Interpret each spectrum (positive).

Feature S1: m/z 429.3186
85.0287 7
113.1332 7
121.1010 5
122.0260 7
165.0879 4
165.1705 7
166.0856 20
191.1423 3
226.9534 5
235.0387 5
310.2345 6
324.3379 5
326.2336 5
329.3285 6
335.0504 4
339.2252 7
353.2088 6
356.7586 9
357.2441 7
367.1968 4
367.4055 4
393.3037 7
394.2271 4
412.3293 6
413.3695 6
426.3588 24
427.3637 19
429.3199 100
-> Fragments with one fitting formula: 113.1332 C8H17+. Elutes at 385 s.

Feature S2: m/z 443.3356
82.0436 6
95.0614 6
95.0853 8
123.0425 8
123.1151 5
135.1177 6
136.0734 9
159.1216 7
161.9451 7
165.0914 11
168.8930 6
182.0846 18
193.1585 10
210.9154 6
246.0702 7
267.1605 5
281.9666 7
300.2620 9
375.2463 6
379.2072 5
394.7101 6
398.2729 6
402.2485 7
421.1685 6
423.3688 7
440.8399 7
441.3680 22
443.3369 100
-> Ion formula probably C23H48NaO6+. Another ion of the same compound would help confirm this. Elutes at 385 s.

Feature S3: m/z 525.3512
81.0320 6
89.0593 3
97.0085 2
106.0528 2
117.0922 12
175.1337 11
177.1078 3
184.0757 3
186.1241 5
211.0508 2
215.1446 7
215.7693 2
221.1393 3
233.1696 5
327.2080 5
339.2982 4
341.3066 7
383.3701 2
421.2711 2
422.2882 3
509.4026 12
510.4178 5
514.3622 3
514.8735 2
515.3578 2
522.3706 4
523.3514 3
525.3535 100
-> Fragments with one fitting formula: 89.0593 C4H9O2+. Commonly read as 89.0593 (polyethylene glycol unit), though other structures fit. Elutes at 392 s.

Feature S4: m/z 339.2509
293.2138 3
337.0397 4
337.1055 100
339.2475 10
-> Ion formula probably C20H35O4+. This scan alone may not settle the call. Much of the strong signal is not assigned to this ion. Elutes at 392 s.

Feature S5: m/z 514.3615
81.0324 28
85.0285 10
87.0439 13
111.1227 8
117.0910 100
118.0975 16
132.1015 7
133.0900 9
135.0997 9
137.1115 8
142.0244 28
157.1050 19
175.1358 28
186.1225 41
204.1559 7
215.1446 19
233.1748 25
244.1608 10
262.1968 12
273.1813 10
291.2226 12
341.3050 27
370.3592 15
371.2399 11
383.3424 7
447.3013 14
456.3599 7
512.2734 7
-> Fragments with one fitting formula: 135.0997 C6H15O3+, 118.0975 C4H12N3O+, 87.0439 C4H7O2+. Elutes at 393 s.

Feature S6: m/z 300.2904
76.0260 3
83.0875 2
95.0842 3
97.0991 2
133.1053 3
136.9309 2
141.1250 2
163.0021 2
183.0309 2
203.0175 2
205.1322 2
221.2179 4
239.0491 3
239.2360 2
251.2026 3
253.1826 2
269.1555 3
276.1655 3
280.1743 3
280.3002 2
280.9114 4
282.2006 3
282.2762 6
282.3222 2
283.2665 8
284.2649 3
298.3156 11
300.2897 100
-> Ion formula probably C18H38NO2+. Elutes at 393 s.

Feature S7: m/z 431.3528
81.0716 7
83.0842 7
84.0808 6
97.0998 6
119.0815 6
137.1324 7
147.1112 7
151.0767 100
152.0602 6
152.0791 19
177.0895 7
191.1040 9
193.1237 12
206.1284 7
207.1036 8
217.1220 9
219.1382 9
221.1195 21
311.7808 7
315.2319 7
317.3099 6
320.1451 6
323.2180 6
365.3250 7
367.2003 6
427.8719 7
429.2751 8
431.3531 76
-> Ion formula probably C28H47O3+. Estimated probability 0.55. Elutes at 394 s.
Assigned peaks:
- 431.3531 = C28H47O3+ precursor
- 315.2319 = C21H31O2+
- 221.1195 = C13H17O3+
- 219.1382 = C14H19O2+
- 217.1220 = C14H17O2+
- 207.1036 = C12H15O3+
- 193.1237 = C12H17O2+
- 177.0895 = C11H13O2+
- 151.0767 = C9H11O2+
- 137.1324 = C10H17+
- 97.0998 = C7H13+
- 83.0842 = C6H11+
- 81.0716 = C6H9+

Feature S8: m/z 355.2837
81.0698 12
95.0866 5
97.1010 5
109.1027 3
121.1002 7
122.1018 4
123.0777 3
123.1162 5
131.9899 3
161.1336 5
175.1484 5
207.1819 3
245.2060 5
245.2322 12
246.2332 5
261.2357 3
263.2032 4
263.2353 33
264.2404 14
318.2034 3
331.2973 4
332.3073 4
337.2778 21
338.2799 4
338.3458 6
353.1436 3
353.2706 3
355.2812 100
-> A weak lead: MG 18:2, C21H38O4, [M+H]+. Estimated probability 0.56. Elutes at 395 s.
Assigned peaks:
- 355.2812 = C21H39O4+ precursor
- 263.2353 = C18H31O+ (C3H8O3 lost)
- 175.1484 = C13H19+
- 161.1336 = C12H17+
- 123.1162 = C9H15+
- 121.1002 = C9H13+
- 109.1027 = C8H13+
- 97.1010 = C7H13+
- 95.0866 = C7H11+
- 81.0698 = C6H9+

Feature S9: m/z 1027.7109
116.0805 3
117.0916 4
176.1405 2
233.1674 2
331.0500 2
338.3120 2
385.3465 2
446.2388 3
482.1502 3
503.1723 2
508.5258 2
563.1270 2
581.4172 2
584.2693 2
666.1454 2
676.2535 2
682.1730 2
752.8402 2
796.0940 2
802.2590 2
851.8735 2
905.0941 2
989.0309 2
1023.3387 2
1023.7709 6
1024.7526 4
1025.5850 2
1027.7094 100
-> Ion formula probably C51H104NaO18+. Another ion of the same compound would help confirm this. Elutes at 396 s.

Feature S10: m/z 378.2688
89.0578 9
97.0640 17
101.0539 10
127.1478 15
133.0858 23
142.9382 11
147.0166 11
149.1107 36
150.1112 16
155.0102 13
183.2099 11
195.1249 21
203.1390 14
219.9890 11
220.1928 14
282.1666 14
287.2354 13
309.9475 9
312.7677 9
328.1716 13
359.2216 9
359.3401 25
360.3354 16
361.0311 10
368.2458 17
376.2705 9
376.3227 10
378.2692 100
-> Fragments with one fitting formula: 127.1478 C9H19+, 89.0578 C4H9O2+. Commonly read as 89.0578 (polyethylene glycol unit), though other structures fit. Elutes at 396 s.

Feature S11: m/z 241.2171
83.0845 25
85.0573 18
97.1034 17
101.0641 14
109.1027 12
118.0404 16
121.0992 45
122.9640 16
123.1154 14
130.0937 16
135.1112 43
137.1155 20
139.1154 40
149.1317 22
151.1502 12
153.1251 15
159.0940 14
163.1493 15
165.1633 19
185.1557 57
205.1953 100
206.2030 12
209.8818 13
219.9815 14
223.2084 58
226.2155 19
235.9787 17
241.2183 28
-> The ion is C15H29O2+. Much of the strong signal is not assigned to this ion. Elutes at 397 s.

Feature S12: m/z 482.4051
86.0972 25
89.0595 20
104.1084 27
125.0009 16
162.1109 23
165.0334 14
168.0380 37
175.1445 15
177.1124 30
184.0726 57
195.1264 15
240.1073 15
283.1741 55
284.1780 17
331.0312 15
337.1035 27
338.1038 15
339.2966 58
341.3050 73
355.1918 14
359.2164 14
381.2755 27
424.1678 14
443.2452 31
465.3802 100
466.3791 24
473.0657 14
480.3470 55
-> Mass differences fit NH3 to 465.3802. Fragments with one fitting formula: 104.1084 C5H14NO+, 89.0595 C4H9O2+, 86.0972 C5H12N+. Commonly read as 104.1084 (choline), 89.0595 (polyethylene glycol unit), though other structures fit. Elutes at 398 s.

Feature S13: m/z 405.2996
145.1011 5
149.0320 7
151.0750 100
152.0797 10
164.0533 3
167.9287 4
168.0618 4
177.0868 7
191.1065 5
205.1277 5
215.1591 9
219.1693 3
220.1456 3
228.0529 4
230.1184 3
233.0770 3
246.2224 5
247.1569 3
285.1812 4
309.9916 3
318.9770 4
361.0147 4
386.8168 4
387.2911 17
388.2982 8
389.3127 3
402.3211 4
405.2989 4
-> Ion formula probably C25H41O4+. Estimated probability 0.59. Elutes at 399 s.
Ranked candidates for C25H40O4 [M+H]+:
- 11'-Carboxy-gamma-chromanol, Cc1c(O)cc2c(c1C)OC(C)(CCCC(C)CCCC(C)CCC(=O)O)CC2, p=22%
- other, p=78%
Assigned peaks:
- 405.2989 = C25H41O4+ precursor
- 387.2911 = C25H39O3+ (H2O lost)
- 191.1065 = C12H15O2+
- 151.0750 = C9H11O2+
- 145.1011 = C11H13+

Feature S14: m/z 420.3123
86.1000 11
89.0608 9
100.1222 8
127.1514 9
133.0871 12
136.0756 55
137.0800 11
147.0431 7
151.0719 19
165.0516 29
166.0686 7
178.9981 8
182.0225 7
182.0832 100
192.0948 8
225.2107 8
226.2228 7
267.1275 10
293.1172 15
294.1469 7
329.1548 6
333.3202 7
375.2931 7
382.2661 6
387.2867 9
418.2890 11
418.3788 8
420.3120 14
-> Likely Tyr-C16:0, CCCCCCCCCCCCCCCC(=O)NC(Cc1ccc(O)cc1)C(=O)O or a close isomer (C25H41NO4, [M+H]+). Class: Carboxylic acids and derivatives. Estimated probability 0.74. Elutes at 399 s.
Ranked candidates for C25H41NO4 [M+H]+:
- Tyr-C16:0, CCCCCCCCCCCCCCCC(=O)NC(Cc1ccc(O)cc1)C(=O)O, p=44%
- ethyl 3-(4-hydroxyphenyl)-2-(tetradecanoylamino)propanoate, CCCCCCCCCCCCCC(=O)NC(Cc1ccc(O)cc1)C(=O)OCC, p=8%
- other, p=48%
Assigned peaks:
- 420.3120 = C25H42NO4+ precursor
- 375.2931 = C24H39O3+ (CH3NO lost)
- 182.0832 = C9H12NO3+
- 147.0431 = C9H7O2+
- 136.0756 = C8H10NO+

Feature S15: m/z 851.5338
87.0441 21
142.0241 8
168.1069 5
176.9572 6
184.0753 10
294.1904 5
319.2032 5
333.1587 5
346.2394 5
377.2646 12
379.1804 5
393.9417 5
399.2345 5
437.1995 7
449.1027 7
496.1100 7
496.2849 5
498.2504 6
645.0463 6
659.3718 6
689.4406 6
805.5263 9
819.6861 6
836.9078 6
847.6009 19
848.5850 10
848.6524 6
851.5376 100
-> Mass differences fit CH2O2 to 805.5263. Fragments with one fitting formula: 87.0441 C4H7O2+. Elutes at 400 s.

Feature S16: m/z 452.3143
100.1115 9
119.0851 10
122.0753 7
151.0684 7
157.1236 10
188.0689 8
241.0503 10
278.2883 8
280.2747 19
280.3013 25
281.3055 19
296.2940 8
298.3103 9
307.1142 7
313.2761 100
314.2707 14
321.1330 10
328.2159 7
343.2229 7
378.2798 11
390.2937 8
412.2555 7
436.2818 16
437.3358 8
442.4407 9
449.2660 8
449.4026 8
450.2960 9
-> Fragments with one fitting formula: 100.1115 C6H14N+. Tentative formulas, best first: C29H42NO3+ (score 0.23, explains 80%); C22H47NO6P+ (score 0.16, explains 80%). Elutes at 400 s.

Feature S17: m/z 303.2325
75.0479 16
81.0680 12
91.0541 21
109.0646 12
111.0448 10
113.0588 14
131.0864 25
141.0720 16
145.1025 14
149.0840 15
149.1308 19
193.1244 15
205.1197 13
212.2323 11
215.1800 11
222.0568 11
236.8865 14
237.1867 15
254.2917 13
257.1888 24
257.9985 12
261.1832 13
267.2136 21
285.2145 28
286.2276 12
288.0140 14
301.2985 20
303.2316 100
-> Ion formula probably C20H31O2+. Estimated probability 0.84. Elutes at 401 s.
Ranked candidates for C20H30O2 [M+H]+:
- Oxendolone, CCC1CC2C3CCC4=CC(=O)CCC4C3CCC2(C)C1O, p=10%
- Oxogestone, CC(O)C1CCC2C3CCC4=CC(=O)CCC4C3CCC12C, p=4%
- Norethandrolone, CCC1(O)CCC2C3CCC4=CC(=O)CCC4C3CCC21C, p=4%
- other, p=82%
Assigned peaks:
- 303.2316 = C20H31O2+ precursor
- 267.2136 = C20H27+ (2 H2O lost)
- 261.1832 = C17H25O2+ (C3H6 lost)
- 257.1888 = C18H25O+ (C2H6O lost)
- 237.1867 = C15H25O2+ (C5H6 lost)
- 215.1800 = C16H23+ (C4H8O2 lost)
- 193.1244 = C12H17O2+
- 149.1308 = C11H17+
- 145.1025 = C11H13+
- 131.0864 = C10H11+
- 113.0588 = C6H9O2+
- 111.0448 = C6H7O2+
- 109.0646 = C7H9O+
- 91.0541 = C7H7+
- 81.0680 = C6H9+

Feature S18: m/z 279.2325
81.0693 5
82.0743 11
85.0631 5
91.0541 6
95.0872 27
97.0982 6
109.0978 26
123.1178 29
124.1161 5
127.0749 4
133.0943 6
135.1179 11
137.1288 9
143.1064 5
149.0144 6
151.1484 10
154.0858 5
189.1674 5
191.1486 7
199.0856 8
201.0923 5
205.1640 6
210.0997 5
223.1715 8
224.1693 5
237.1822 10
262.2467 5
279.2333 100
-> The ion is C18H31O2+. Elutes at 403 s.

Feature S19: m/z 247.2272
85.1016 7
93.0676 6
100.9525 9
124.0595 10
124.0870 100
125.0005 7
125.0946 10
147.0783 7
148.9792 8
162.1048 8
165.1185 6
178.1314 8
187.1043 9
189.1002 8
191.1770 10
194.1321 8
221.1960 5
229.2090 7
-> Fragments with one fitting formula: 85.1016 C6H13+. Tentative formulas, best first: C14H31O3+ (score 0.08, explains 28%). Elutes at 406 s.

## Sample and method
Organism or sample type: Homo sapiens
MS platform: impact
Study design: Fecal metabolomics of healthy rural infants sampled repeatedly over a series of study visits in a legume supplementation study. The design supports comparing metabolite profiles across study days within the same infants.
Clinical group: healthy
Time: day 2
Method: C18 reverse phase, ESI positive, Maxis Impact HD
Material: feces
Extract: ethanol-water (9:1)
Study: Malawi Legume Study
